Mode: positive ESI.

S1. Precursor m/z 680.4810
251.048	8 <C12H12O4P+>
327.079	83 <C18H16O4P+>
327.231	4
362.014	4
383.141	60 <C22H24O4P+>
427.027	5
439.204	69 <C26H32O4P+>
495.267	100 <C30H40O4P+>
551.328	61 <C34H48O4P+>
607.392	86 <C38H56O4P+ loss of C4H11N>
607.492	5
663.455	52 <C42H64O4P+ loss of NH3>
ID: [M+NH4]+ of C42H63O4P, probably Tris(2,4-di-tert-butylphenyl)phosphate, CC(C)(C)c1ccc(OP(=O)(Oc2ccc(C(C)(C)C)cc2C(C)(C)C)Oc2ccc(C(C)(C)C)cc2C(C)(C)C)c(C(C)(C)C)c1. Class: Organic phosphoric acids and derivatives. RT 851 s.
Ranked candidates for C42H63O4P [M+NH4]+: Tris(2,4-di-tert-butylphenyl)phosphate, CC(C)(C)c1ccc(OP(=O)(Oc2ccc(C(C)(C)C)cc2C(C)(C)C)Oc2ccc(C(C)(C)C)cc2C(C)(C)C)c(C(C)(C)C)c1 (83%) | other (17%)

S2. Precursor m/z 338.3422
71.086	21 <C5H11+>
72.081	6 <C4H10N+>
79.055	10 <C6H7+>
81.070	29 <C6H9+>
83.086	62 <C6H11+>
85.101	14 <C6H13+>
86.060	8 <C4H8NO+>
93.070	15 <C7H9+>
95.086	30 <C7H11+>
97.065	15 <C6H9O+>
97.101	52 <C7H13+>
100.076	12 <C5H10NO+>
107.086	15 <C8H11+>
109.101	21 <C8H13+>
111.080	10 <C7H11O+>
111.117	22 <C8H15+>
114.091	18 <C6H12NO+>
121.101	18 <C9H13+>
123.117	12 <C9H15+>
125.096	8 <C8H13O+>
125.133	6 <C9H17+>
128.107	8 <C7H14NO+>
135.117	20 <C10H15+>
137.133	7 <C10H17+>
139.112	4 <C9H15O+>
142.123	6 <C8H16NO+>
149.132	14 <C11H17+>
153.127	4 <C10H17O+>
156.139	4 <C9H18NO+>
163.148	9 <C12H19+>
167.143	4 <C11H19O+>
177.164	5 <C13H21+>
198.184	4
303.305	26 <C22H39+ loss of H2O + NH3>
321.315	37 <C22H41O+ loss of NH3>
338.342	100 <C22H44NO+ (precursor)>
ID: C22H44NO+; most likely C22H43NO as [M+H]+. No structure assigned. Class: Fatty Acyls. RT 852 s.

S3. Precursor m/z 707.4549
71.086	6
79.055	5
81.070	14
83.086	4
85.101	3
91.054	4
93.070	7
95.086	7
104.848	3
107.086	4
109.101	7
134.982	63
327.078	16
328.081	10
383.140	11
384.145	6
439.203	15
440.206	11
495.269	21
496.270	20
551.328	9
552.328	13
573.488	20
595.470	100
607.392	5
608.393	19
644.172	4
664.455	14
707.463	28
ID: Low-mass fragments fit 109.101 C8H13+, 95.086 C7H11+, 93.070 C7H9+, 81.070 C6H9+, 79.055 C6H7+, 71.086 C5H11+. RT 853 s.

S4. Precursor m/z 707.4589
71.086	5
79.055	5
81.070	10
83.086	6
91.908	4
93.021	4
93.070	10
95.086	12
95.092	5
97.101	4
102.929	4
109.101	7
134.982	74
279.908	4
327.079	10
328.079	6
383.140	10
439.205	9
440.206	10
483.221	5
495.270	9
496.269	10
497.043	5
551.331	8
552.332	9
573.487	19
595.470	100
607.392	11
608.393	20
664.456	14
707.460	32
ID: Low-mass fragments fit 109.101 C8H13+, 95.086 C7H11+, 93.070 C7H9+, 83.086 C6H11+, 81.070 C6H9+, 79.055 C6H7+, 71.086 C5H11+. RT 854 s.

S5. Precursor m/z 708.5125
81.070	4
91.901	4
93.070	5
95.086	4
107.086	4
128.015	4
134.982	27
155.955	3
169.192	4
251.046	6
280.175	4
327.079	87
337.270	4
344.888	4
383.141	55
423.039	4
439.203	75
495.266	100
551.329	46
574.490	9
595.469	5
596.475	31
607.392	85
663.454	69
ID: Neutral losses: C2H7N to 663.454. Low-mass fragments fit 93.070 C7H9+. RT 856 s.

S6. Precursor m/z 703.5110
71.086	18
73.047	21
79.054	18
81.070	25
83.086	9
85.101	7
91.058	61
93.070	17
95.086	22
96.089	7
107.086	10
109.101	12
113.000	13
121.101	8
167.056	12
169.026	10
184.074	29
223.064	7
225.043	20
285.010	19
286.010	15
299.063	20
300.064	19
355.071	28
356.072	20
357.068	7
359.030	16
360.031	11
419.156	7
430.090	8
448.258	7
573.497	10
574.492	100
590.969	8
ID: Ion formula C38H73NO8P+; adduct and structure open. What was isolated is the M+1 isotope of that ion. RT 856 s.

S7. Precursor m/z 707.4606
71.086	8 <C5H11+>
79.055	5 <C6H7+>
81.070	17 <C6H9+>
93.070	10 <C7H9+>
95.086	16 <C7H11+>
103.915	4
134.982	85 <CH5NaO4P+>
184.075	5
276.939	5
327.078	7
495.268	8
496.271	11
507.112	5
552.335	9
573.487	21
595.470	100
608.396	8
664.457	6
707.461	34 <C38H69NaO8P+ (precursor)>
ID: Tentative composition C38H69NaO8P+. This scan alone may not settle the call. RT 856 s.
Ranked candidates for C38H69O8P [M+Na]+: CCC=CCC=CCC=CCCCCCCCC(=O)OC(COC(=O)CCCCCCCCCCCCCCC)COP(=O)(O)OC (18%) | other (82%)

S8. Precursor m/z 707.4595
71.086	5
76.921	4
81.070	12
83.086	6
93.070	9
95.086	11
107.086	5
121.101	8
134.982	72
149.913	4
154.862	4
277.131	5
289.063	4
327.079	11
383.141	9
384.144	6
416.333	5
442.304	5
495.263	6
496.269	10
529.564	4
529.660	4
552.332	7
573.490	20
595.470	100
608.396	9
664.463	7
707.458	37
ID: Low-mass fragments fit 121.101 C9H13+, 95.086 C7H11+, 93.070 C7H9+, 83.086 C6H11+, 81.070 C6H9+. RT 858 s.

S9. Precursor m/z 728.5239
79.055	10 <C6H7+>
81.070	29 <C6H9+>
83.086	6 <C6H11+>
91.054	5 <C7H7+>
93.070	11 <C7H9+>
95.086	26 <C7H11+>
97.102	4 <C7H13+>
107.085	6 <C8H11+>
109.101	13 <C8H13+>
119.085	6 <C9H11+>
121.101	8 <C9H13+>
123.117	4 <C9H15+>
128.092	4
147.118	4 <C11H15+>
169.026	6 <C4H10O5P+>
263.238	4 <C18H31O+>
337.273	5 <C21H37O3+>
588.689	4
599.504	100 <C39H67O4+>
687.443	13
ID: [M+NH4]+ of C40H71O8P; probably CCCCCC=CCC=CCCCCCCCC(=O)OCC(COP(=O)(O)OC)OC(=O)CCCCCCCC=CCC=CCCCCC or a near isomer. Class: Glycerophospholipids. RT 861 s.
Ranked candidates for C40H71O8P [M+NH4]+: CCCCCC=CCC=CCCCCCCCC(=O)OCC(COP(=O)(O)OC)OC(=O)CCCCCCCC=CCC=CCCCCC (73%) | CCC=CCC=CCC=CCCCCCCCCCC(=O)OC(COC(=O)CCCCCCCC=CCCCCCC)COP(=O)(O)OC (3%) | other (24%)

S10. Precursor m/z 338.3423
71.086	29 <C5H11+>
72.081	8 <C4H10N+>
79.055	10 <C6H7+>
81.070	35 <C6H9+>
83.049	4 <C5H7O+>
83.086	66 <C6H11+>
85.101	14 <C6H13+>
86.060	7 <C4H8NO+>
93.070	19 <C7H9+>
95.086	40 <C7H11+>
97.065	16 <C6H9O+>
97.101	65 <C7H13+>
100.076	17 <C5H10NO+>
107.086	18 <C8H11+>
109.101	22 <C8H13+>
111.081	16 <C7H11O+>
111.117	25 <C8H15+>
114.092	16 <C6H12NO+>
121.101	26 <C9H13+>
123.117	7 <C9H15+>
125.096	9 <C8H13O+>
125.133	11 <C9H17+>
128.107	11 <C7H14NO+>
135.117	23 <C10H15+>
137.132	7 <C10H17+>
139.112	8 <C9H15O+>
142.123	8 <C8H16NO+>
149.133	20 <C11H17+>
163.148	10 <C12H19+>
170.154	4 <C10H20NO+>
177.165	6
205.195	4
226.218	5 <C14H28NO+>
303.305	30 <C22H39+ loss of H2O + NH3>
321.316	38 <C22H41O+ loss of NH3>
338.342	100 <C22H44NO+ (precursor)>
ID: C22H44NO+; most likely C22H43NO as [M+H]+. No structure assigned. Class: Fatty Acyls. RT 866 s.

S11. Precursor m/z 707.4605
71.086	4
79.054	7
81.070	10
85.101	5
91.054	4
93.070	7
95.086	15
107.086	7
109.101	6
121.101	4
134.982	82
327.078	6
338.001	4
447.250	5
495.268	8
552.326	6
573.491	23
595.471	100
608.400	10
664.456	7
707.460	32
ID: C38H69NaO8P+; most likely C38H69O8P as [M+Na]+. No structure assigned. RT 868 s.

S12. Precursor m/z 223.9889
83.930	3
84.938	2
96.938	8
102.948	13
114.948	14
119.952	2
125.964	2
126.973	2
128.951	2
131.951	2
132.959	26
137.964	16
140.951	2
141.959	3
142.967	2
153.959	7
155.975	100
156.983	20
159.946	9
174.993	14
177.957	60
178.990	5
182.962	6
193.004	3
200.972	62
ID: Reads as inorganic or metal-containing ion. RT 869 s.

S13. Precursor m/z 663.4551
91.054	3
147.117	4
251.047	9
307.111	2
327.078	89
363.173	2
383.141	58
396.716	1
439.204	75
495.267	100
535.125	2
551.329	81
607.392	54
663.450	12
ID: Neutral losses: C4H8 to 607.392. Formula candidates: C42H64O4P+ 0.54. The first would be C42H63O4P as [M+H]+. Under C42H64O4P+: main product ions: 607.392 C38H56O4P+, 551.329 C34H48O4P+, 495.267 C30H40O4P+, 439.204 C26H32O4P+, 383.141 C22H24O4P+, 327.078 C18H16O4P+, 251.047 C12H12O4P+, 147.117 C11H15+. RT 869 s.

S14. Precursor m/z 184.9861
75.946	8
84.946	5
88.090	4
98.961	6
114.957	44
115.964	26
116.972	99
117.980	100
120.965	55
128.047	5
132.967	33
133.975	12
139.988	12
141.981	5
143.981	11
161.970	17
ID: Reads as inorganic or metal-containing ion. RT 869 s.

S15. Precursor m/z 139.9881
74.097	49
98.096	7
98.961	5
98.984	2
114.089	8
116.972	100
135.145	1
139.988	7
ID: Reads as inorganic or metal-containing ion. This scan alone may not settle the call. RT 871 s.

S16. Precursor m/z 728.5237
79.055	13 <C6H7+>
81.070	51 <C6H9+>
83.086	7 <C6H11+>
91.054	6 <C7H7+>
93.070	12 <C7H9+>
95.086	41 <C7H11+>
109.101	8 <C8H13+>
113.000	7 <CH6O4P+>
119.087	7 <C9H11+>
123.109	7
135.117	7 <C10H15+>
155.826	6
169.026	9 <C4H10O5P+>
325.232	6
408.480	7
573.494	8
599.504	100 <C39H67O4+>
687.445	11
ID: [M+NH4]+ of C40H71O8P; probably CCCCCC=CCC=CCCCCCCCC(=O)OCC(COP(=O)(O)OC)OC(=O)CCCCCCCC=CCC=CCCCCC or a near isomer. RT 875 s.
Ranked candidates for C40H71O8P [M+NH4]+: CCCCCC=CCC=CCCCCCCCC(=O)OCC(COP(=O)(O)OC)OC(=O)CCCCCCCC=CCC=CCCCCC (71%) | CCC=CCC=CCC=CCCCCCCCCCC(=O)OC(COC(=O)CCCCCCCC=CCCCCCC)COP(=O)(O)OC (3%) | other (26%)

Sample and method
Instrument: Q Exactive
Run type: blank
Method: C18 chromatography, positive mode, Q Exactive
Study: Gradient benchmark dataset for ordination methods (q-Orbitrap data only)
